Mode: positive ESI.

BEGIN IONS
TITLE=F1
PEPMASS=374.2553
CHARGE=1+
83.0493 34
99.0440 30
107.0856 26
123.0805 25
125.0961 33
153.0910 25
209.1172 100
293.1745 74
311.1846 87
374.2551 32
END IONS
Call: Likely formula C19H32O6 ([M+NH4]+, ion C19H36NO6+). (p = 0.85). Observed at 2.4 min.

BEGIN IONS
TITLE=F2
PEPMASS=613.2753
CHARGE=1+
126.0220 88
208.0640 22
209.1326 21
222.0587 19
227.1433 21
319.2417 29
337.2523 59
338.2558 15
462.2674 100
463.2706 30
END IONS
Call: No formula scored well. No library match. Observed at 2.4 min.

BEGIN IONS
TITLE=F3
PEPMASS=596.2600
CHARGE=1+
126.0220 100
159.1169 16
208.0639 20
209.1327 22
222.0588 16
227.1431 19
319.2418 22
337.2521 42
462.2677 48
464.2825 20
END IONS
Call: Tentatively 3-Sulfocholyltaurine, CC(CCC(=O)NCCS(=O)(=O)O)C1CCC2C3C(O)CC4CC(OS(=O)(=O)O)CCC4(C)C3CC(O)C12C or a related isomer (C26H45NO10S2, [M+H]+). Likely class: Steroids and steroid derivatives. (p = 0.52). Observed at 2.4 min.
Possible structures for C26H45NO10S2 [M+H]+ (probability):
3-Sulfocholyltaurine, CC(CCC(=O)NCCS(=O)(=O)O)C1CCC2C3C(O)CC4CC(OS(=O)(=O)O)CCC4(C)C3CC(O)C12C 0.22
CC(CCC(=O)NCCS(=O)(=O)O)C1CCC2C3C(OS(=O)(=O)O)CC4CC(O)CCC4(C)C3CC(O)C12C 0.08
CC(CCC(=O)NCCS(=O)(=O)O)C1CCC2C3C(OS(=O)(=O)O)C(O)C4CC(O)CCC4(C)C3CCC12C 0.03
none of these 0.67

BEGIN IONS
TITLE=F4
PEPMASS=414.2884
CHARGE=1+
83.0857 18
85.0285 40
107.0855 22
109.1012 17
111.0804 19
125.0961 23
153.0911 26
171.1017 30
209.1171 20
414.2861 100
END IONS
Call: By mass alone: 107.0855 C8H11+, 85.0285 C4H5O2+, 83.0857 C6H11+. No formula scored well. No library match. Observed at 2.4 min.

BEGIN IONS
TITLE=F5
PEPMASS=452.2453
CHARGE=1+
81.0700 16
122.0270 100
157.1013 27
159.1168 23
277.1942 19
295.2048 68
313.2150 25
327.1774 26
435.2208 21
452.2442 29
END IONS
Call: Neutral losses: NH3 to 435.2208. Likely formula C24H37NO5S ([M+H]+, ion C24H38NO5S+). Likely class: Steroids and steroid derivatives. This scan alone may not settle the call. (p = 0.76). Observed at 2.4 min.

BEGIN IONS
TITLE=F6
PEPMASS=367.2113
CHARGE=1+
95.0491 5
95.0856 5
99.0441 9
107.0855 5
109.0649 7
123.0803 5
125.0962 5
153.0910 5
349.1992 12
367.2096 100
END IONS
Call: Neutral losses: H2O to 349.1992. Ion formula probably C18H32NaO6+. (p = 0.77). Observed at 2.4 min.

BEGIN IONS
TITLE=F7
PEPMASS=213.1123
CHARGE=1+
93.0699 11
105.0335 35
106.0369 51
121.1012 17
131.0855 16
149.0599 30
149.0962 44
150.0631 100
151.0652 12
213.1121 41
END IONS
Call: Neutral losses: CH2O2 + H2O to 149.0962. Likely formula C11H16O4 ([M+H]+, ion C11H17O4+). Observed at 2.4 min.

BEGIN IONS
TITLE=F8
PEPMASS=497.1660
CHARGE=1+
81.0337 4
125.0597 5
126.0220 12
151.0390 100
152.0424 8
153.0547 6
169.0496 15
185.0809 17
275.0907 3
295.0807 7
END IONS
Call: Tentatively COc1cc(C(=O)OCC2OC(Oc3cc(OC)c(OC)c(OC)c3)C(O)C(O)C2O)ccc1O or a related isomer (C23H28O12, [M+H]+). Likely class: Tannins. (p = 0.51). Observed at 2.4 min.
Possible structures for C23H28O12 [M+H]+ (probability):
COc1cc(C(=O)OCC2OC(Oc3cc(OC)c(OC)c(OC)c3)C(O)C(O)C2O)ccc1O 0.51
none of these 0.49

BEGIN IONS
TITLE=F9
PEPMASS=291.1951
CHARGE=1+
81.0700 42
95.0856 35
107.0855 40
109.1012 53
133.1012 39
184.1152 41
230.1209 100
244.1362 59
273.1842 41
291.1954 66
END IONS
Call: Neutral losses: H2O to 273.1842. Composition C18H27O3+; not identified further. (p = 0.98). Observed at 2.4 min.
Possible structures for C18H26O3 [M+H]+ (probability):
CC12C=CCOC1=CCC1C2CCC2(C)C1CCC2(O)O 0.04
CC12CCC(=O)C=C1CCC1C2OCC2(C)C(O)CCC12 0.04
oxabolone, CC12CCC3C4CCC(=O)C(O)=C4CCC3C1CCC2O 0.03
none of these 0.89

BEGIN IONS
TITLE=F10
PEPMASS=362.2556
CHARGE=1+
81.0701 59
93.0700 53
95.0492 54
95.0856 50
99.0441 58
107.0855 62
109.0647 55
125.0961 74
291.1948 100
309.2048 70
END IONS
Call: Tentatively delta14-9-PhytoF, CCC(O)C=CC(O)C1CC(O)C(CCCCCCCC(=O)O)O1 or a related isomer (C18H32O6, [M+NH4]+). (p = 0.56). Observed at 2.4 min.
Possible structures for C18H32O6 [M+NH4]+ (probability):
delta14-9-PhytoF, CCC(O)C=CC(O)C1CC(O)C(CCCCCCCC(=O)O)O1 0.08
FA 18:2+4O, CCC(O)C1CC(O)C(C=CC(O)CCCCCCCC(=O)O)O1 0.04
delta10-13-PhytoF, CCC1OC(C(O)C=CC(O)CCCCCCCC(=O)O)CC1O 0.03
none of these 0.85

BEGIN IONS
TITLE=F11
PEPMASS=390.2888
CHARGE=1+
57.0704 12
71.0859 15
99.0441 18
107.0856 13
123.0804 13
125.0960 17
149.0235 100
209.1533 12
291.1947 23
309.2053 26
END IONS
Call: By mass alone: 107.0856 C8H11+, 71.0859 C5H11+, 57.0704 C4H9+. No formula scored well. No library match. Observed at 2.4 min.

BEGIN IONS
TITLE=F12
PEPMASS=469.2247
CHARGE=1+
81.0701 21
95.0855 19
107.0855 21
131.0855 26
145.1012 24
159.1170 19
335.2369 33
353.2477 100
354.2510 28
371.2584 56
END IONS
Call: Ion formula probably C24H37O7S+. (p = 0.59). Observed at 2.4 min.
Possible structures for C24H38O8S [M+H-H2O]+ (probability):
CC(CCC(=O)O)C1CCC2C3C(OS(=O)(=O)O)CC4CC(=O)CCC4(C)C3CC(O)C12C 0.48
none of these 0.52

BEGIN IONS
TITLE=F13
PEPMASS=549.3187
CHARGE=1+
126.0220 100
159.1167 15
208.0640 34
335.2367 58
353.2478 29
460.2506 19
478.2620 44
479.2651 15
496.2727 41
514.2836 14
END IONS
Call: Neutral losses: H2O + NH3 to 514.2836. Likely formula C26H45NO8S ([M+NH4]+, ion C26H49N2O8S+). Likely class: Steroids and steroid derivatives. This scan alone may not settle the call. (p = 0.76). Observed at 2.5 min.

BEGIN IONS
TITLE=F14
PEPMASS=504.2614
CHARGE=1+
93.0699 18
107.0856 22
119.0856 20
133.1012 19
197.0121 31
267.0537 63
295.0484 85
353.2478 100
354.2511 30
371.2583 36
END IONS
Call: Likely formula C24H38O8S ([M+NH4]+, ion C24H42NO8S+). (p = 0.70). Observed at 2.5 min.

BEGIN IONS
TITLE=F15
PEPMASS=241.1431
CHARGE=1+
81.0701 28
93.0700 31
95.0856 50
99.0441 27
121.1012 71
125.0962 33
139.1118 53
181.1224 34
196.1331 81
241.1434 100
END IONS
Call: Neutral losses: C2H4O2 to 181.1224, C6H10O4 to 95.0856. Ion formula probably C13H21O4+. (p = 0.87). Observed at 2.5 min.
Possible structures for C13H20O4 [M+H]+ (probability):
bis(prop-2-enyl) heptanedioate, C=CCOC(=O)CCCCCC(=O)OCC=C 0.04
C#CCOC(=O)CCCCCCCCC(=O)O (in silico) 0.03
9-acetyloxynona-2,7-dienyl acetate, CC(=O)OCC=CCCCC=CCOC(C)=O 0.03
none of these 0.90

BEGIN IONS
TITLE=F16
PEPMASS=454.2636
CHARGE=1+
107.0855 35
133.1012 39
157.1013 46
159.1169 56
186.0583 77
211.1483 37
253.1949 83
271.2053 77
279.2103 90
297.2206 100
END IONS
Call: Likely formula C24H39NO5S ([M+H]+, ion C24H40NO5S+). Likely class: Steroids and steroid derivatives. (p = 0.71). Observed at 2.5 min.

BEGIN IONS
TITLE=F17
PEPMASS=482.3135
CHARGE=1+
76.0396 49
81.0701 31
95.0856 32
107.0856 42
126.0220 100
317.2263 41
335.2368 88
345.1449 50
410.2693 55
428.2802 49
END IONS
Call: Neutral losses: 3 H2O to 428.2802. Likely formula C26H43NO7 ([M+H]+, ion C26H44NO7+). Likely class: Steroids and steroid derivatives. This scan alone may not settle the call. (p = 0.72). Observed at 2.5 min.

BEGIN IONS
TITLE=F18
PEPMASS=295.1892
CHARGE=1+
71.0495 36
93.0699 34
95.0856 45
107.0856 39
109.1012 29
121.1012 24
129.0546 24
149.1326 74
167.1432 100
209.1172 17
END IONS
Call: Neutral losses: C6H10O4 to 149.1326. Likely formula C17H26O4 ([M+H]+, ion C17H27O4+). (p = 0.75). Observed at 2.5 min.

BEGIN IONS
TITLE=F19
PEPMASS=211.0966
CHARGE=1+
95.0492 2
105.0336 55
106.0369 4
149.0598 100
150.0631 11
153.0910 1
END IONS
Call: Tentatively 2-(2-Hydroxyethoxy)ethyl benzoate, O=C(OCCOCCO)c1ccccc1 or a related isomer (C11H14O4, [M+H]+). Likely class: Benzene and substituted derivatives. (p = 0.52). Observed at 2.5 min.
Possible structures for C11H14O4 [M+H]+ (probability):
2-(2-Hydroxyethoxy)ethyl benzoate, O=C(OCCOCCO)c1ccccc1 0.44
none of these 0.56

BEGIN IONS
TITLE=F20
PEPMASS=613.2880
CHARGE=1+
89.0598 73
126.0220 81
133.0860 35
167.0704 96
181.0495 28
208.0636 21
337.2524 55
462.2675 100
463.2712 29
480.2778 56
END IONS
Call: By mass alone: 89.0598 C4H9O2+. Possible markers: 89.0598 (polyethylene glycol unit). No formula scored well. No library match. Observed at 2.5 min.

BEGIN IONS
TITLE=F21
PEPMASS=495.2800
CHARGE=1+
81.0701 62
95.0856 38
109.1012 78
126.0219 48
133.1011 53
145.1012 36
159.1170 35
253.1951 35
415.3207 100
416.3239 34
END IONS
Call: Ion formula probably C27H43O6S+. This scan alone may not settle the call. (p = 0.68). Observed at 2.5 min.

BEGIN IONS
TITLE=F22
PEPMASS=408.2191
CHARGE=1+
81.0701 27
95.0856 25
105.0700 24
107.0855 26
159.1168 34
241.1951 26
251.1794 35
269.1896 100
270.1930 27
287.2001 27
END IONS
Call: Ion formula probably C22H34NO4S+. (p = 0.78). Observed at 2.5 min.

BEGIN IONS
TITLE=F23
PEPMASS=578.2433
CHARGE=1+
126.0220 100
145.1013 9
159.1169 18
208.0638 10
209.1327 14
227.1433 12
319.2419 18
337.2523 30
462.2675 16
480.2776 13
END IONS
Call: Tentatively 3-Sulfocholyltaurine, CC(CCC(=O)NCCS(=O)(=O)O)C1CCC2C3C(O)CC4CC(OS(=O)(=O)O)CCC4(C)C3CC(O)C12C or a related isomer (C26H45NO10S2, [M+H-H2O]+). Likely class: Steroids and steroid derivatives. (p = 0.52). Observed at 2.5 min.
Possible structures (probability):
3-Sulfocholyltaurine, CC(CCC(=O)NCCS(=O)(=O)O)C1CCC2C3C(O)CC4CC(OS(=O)(=O)O)CCC4(C)C3CC(O)C12C as [M+H-H2O]+ 0.20
CC(CCC(=O)NCCS(=O)(=O)O)C1CCC2C3C(OS(=O)(=O)O)CC4CC(O)CCC4(C)C3CC(O)C12C as [M+H-H2O]+ 0.07
CC(CCC(=O)NCCS(=O)(=O)O)C1CCC2C3C(O)C=C4CC(OS(=O)(=O)O)CCC4(C)C3CCC12C as [M+H]+ 0.06
none of these 0.67

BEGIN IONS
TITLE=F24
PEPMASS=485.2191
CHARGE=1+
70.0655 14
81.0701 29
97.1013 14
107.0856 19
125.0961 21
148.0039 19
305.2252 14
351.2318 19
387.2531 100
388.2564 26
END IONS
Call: By mass alone: 107.0856 C8H11+, 81.0701 C6H9+, 70.0655 C4H8N+. No formula scored well. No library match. Observed at 2.5 min.

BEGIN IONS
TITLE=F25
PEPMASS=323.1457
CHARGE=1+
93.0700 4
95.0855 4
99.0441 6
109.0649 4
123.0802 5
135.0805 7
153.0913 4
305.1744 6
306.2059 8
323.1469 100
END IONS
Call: Composition C15H24NaO6+; not identified further. Another ion of the same compound would help confirm this. (p = 0.96). Observed at 2.6 min.

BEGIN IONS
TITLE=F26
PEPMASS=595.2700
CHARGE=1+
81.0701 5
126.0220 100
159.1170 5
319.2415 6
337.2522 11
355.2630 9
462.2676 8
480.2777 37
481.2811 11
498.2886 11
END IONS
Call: Ion formula probably C26H47N2O9S2+. Another ion of the same compound would help confirm this. (p = 0.81). Observed at 2.6 min.

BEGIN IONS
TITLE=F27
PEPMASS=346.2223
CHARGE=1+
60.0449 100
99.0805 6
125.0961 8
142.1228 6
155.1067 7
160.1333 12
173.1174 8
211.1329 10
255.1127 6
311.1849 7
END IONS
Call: Ion formula probably C17H32NO6+. This scan alone may not settle the call. (p = 0.80). Observed at 2.6 min.

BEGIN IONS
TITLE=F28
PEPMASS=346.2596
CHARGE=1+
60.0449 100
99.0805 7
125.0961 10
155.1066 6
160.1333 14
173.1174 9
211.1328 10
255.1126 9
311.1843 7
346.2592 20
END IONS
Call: Ion formula probably C18H36NO5+. This scan alone may not settle the call. (p = 0.72). Observed at 2.6 min.

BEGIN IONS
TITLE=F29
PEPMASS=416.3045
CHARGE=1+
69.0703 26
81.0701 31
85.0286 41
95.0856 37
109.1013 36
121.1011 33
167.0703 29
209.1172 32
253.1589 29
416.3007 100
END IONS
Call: By mass alone: 109.1013 C8H13+, 95.0856 C7H11+, 85.0286 C4H5O2+. No formula scored well. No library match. Observed at 2.6 min.

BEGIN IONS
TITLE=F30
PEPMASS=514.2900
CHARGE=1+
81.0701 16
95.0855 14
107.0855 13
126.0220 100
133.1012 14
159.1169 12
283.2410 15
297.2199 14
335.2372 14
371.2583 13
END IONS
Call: By mass alone: 133.1012 C10H13+, 95.0855 C7H11+, 81.0701 C6H9+. No formula scored well. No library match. Observed at 2.6 min.

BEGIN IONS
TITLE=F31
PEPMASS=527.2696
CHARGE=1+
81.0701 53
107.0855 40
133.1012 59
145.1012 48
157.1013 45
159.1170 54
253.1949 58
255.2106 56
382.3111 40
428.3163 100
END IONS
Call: By mass alone: 159.1170 C12H15+, 133.1012 C10H13+, 81.0701 C6H9+. No formula scored well. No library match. Observed at 2.6 min.

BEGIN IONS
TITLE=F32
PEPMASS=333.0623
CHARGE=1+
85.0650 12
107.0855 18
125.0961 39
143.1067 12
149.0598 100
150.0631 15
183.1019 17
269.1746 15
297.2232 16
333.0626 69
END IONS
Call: Likely Sulfadimethoxine, COc1cc(NS(=O)(=O)c2ccc(N)cc2)nc(OC)n1 or a close isomer (C12H14N4O4S, [M+Na]+). Another ion of the same compound would help confirm this. (p = 0.73). Observed at 2.6 min.

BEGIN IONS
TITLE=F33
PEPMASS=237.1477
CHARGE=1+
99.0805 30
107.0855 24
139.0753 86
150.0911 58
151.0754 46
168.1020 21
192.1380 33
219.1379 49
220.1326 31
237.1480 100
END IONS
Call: Neutral losses: H2O to 219.1379. Likely formula C14H20O3 ([M+H]+, ion C14H21O3+). (p = 0.86). Observed at 2.6 min.

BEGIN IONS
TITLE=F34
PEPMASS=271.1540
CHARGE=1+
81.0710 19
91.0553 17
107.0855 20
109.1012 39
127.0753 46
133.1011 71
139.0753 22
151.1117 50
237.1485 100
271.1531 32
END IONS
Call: Neutral losses: C6H10O5 to 109.1012. Ion formula probably C14H23O5+. This scan alone may not settle the call. (p = 0.70). Observed at 2.6 min.

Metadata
Organism or sample type: Homo sapiens
Mass spectrometer: Q Exactive
Study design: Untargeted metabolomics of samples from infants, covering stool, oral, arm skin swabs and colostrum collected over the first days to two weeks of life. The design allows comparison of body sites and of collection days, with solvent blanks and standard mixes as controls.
This injection: material: feces; method: C18 reverse phase, positive ESI, Q Exactive; time: day 1; extract: ethanol-water (9:1)
